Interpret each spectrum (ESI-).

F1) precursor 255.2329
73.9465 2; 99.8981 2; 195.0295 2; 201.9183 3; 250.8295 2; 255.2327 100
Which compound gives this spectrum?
Best ion formula, uncertain: C16H31O2-. tR 1.9 min.

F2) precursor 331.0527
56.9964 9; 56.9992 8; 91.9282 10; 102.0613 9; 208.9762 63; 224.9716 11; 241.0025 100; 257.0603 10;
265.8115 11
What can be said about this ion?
By mass alone: 56.9992 C2HO2-. Ranked ion formulas (unconfirmed): C13H16ClN2O4S- (score 0.08, explains 69%). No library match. tR 1.7 min.

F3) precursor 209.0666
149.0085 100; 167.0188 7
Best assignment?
Ranked ion formulas (unconfirmed): C6H8F3N4O- (score 0.74, explains 69%). Top candidate: [M-H]- of C6H9F3N4O. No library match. tR 2.3 min.

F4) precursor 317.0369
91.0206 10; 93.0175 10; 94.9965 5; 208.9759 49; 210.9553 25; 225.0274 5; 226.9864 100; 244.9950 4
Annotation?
Likely inorganic or metal-containing ion. Estimated probability 0.80. tR 2.0 min.

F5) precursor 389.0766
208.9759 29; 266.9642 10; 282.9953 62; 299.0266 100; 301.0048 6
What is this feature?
No confident formula. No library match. tR 2.4 min.

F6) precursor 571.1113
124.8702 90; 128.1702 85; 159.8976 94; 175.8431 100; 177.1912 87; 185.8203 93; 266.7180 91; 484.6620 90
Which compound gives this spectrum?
Likely inorganic or metal-containing ion. Estimated probability 0.65. tR 2.4 min.

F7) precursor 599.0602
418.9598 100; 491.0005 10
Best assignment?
Likely inorganic or metal-containing ion. Estimated probability 0.65. tR 2.4 min.

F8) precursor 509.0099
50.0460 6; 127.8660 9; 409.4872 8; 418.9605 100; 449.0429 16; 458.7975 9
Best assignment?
Likely inorganic or metal-containing ion. Estimated probability 0.65. tR 2.5 min.

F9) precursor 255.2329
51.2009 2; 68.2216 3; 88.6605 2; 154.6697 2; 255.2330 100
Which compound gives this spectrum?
Best ion formula, uncertain: C16H31O2-. A better scan would help confirm this. tR 2.1 min.

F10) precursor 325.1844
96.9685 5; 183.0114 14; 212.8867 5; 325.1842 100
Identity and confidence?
Best ion formula, uncertain: C18H29O3S-. tR 2.2 min.

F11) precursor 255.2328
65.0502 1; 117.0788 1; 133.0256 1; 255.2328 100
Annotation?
Best ion formula, uncertain: C16H31O2-. tR 2.5 min.

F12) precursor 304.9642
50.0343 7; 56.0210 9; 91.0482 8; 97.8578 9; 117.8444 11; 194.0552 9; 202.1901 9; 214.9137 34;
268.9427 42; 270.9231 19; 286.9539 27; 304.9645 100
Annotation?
Likely inorganic or metal-containing ion. Estimated probability 0.80. tR 2.4 min.

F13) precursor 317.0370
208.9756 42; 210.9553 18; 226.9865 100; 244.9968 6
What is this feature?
Likely inorganic or metal-containing ion. Estimated probability 0.80. tR 2.3 min.

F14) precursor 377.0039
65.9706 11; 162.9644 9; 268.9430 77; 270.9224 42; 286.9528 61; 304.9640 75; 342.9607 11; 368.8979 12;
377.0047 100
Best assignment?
Likely inorganic or metal-containing ion. Estimated probability 0.80. tR 2.3 min.

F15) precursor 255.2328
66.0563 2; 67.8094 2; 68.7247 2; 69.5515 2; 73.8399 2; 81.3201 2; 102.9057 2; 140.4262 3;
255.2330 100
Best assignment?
Best ion formula, uncertain: C16H31O2-. A better scan would help confirm this. tR 1.6 min.

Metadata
Sample origin: Homo sapiens
MS platform: Thermo Scientific Q Exactive Orbitrap
Time: 1 month after transplantation
Material: cerebrospinal fluid
Treatment: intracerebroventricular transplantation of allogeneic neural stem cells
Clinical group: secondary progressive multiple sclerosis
Method: lipidomics negative mode
Sample metadata: time group: FU1
Dataset: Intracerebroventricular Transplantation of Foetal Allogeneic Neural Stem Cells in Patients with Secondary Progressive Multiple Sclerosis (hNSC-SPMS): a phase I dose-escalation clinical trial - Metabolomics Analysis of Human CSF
